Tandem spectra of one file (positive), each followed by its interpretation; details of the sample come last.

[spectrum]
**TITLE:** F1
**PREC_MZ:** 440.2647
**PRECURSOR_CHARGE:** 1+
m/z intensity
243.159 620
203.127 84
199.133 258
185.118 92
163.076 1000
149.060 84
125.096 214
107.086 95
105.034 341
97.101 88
Likely formula C23H34O7 ([M+NH4]+, ion C23H38NO7+). (p = 0.88). Eluted at 640 s.
Assigned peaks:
m/z 97.101 C7H13+
m/z 105.034 C7H5O+
m/z 107.086 C8H11+
m/z 125.096 C8H13O+
m/z 149.060 C9H9O2+
m/z 163.076 C10H11O2+
m/z 185.118 C10H17O3+
m/z 199.133 C11H19O3+
m/z 203.127 C10H19O4+
m/z 243.159 C13H23O4+ (loss of C10H15NO3)

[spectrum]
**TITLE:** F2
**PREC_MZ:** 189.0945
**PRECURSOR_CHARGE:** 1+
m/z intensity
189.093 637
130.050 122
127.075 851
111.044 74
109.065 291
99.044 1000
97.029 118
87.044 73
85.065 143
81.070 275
Tentative composition C9H17O2S+. (p = 0.75). Eluted at 52 s.
Assigned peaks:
m/z 81.070 C6H9+ (loss of C3H8O2S)
m/z 85.065 C5H9O+ (loss of C4H8OS)
m/z 87.044 C4H7O2+ (loss of C5H10S)
m/z 97.029 C5H5O2+ (loss of C4H12S)
m/z 99.044 C5H7O2+ (loss of C4H10S)
m/z 109.065 C7H9O+ (loss of C2H8OS)
m/z 111.044 C6H7O2+ (loss of C3H10S)
m/z 127.075 C7H11O2+ (loss of C2H6S)
m/z 189.093 C9H17O2S+ precursor

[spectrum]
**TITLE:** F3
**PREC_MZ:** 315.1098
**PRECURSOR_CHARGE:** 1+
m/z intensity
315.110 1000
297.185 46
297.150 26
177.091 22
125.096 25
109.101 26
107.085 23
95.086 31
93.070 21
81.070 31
Small ions: 125.096 C8H13O+, 109.101 C8H13+, 107.085 C8H11+, 95.086 C7H11+, 93.070 C7H9+, 81.070 C6H9+. No formula scored well. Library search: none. Eluted at 558 s.

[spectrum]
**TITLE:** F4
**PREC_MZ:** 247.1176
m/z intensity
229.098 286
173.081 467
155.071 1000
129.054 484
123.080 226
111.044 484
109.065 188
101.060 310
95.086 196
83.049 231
Tentative composition C11H19O6+. (p = 0.78). Eluted at 183 s.
Possible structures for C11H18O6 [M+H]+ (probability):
13% COC(=O)CCC1(CC(=O)OC)COCCO1
11% COC(=O)CCC1(CCC(=O)OC)OCCO1
76% none of these
Assigned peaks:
m/z 83.049 C5H7O+ (loss of C6H12O5)
m/z 95.086 C7H11+ (loss of C4H8O6)
m/z 101.060 C5H9O2+ (loss of C6H10O4)
m/z 109.065 C7H9O+ (loss of C4H10O5)
m/z 111.044 C6H7O2+ (loss of C5H12O4)
m/z 123.080 C8H11O+ (loss of C3H8O5)
m/z 129.054 C6H9O3+ (loss of C5H10O3)
m/z 155.071 C8H11O3+ (loss of C3H8O3)
m/z 173.081 C8H13O4+ (loss of C3H6O2)

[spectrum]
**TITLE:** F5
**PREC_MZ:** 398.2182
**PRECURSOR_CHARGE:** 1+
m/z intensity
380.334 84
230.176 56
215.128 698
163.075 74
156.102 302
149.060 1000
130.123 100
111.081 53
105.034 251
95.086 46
Tentative composition C20H32NO7+. (p = 0.85). Eluted at 604 s.
Assigned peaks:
m/z 95.086 C7H11+
m/z 105.034 C7H5O+
m/z 111.081 C7H11O+
m/z 149.060 C9H9O2+
m/z 156.102 C8H14NO2+
m/z 163.075 C10H11O2+
m/z 215.128 C11H19O4+ (loss of C9H13NO3)
m/z 230.176 C12H24NO3+ (loss of C8H8O4)

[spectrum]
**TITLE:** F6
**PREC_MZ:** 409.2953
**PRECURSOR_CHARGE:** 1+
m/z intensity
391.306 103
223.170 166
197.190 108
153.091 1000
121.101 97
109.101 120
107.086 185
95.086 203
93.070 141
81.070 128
Tentative composition C24H41O5+. (p = 0.70). Eluted at 672 s.
Possible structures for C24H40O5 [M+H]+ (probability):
38% Antroquinonol W, COC1=C(OC)C(O)C(CC=C(C)CCC=C(C)CCCC(C)CO)C(C)C1=O
5% Tasnemoxide A, CC1=C(CCC(C)(O)C=CCC2(C)CCC(C(C)C(=O)O)OO2)C(C)(C)CCC1
3% COC1=C(OC)C(O)C(CC=C(C)CCC=C(C)CCCC(C)(C)O)C(C)C1=O
54% none of these
Assigned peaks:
m/z 81.070 C6H9+
m/z 93.070 C7H9+
m/z 95.086 C7H11+
m/z 107.086 C8H11+
m/z 109.101 C8H13+
m/z 121.101 C9H13+
m/z 153.091 C9H13O2+
m/z 197.190 C13H25O+
m/z 223.170 C14H23O2+ (loss of C10H18O3)

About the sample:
Source given for the study: environmental samples
Instrument: Q Exactive
Study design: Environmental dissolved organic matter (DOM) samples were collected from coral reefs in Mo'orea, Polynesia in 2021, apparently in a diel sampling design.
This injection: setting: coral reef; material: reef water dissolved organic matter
Title: Moorea2021 Diel PearlJam Recharge
Accession: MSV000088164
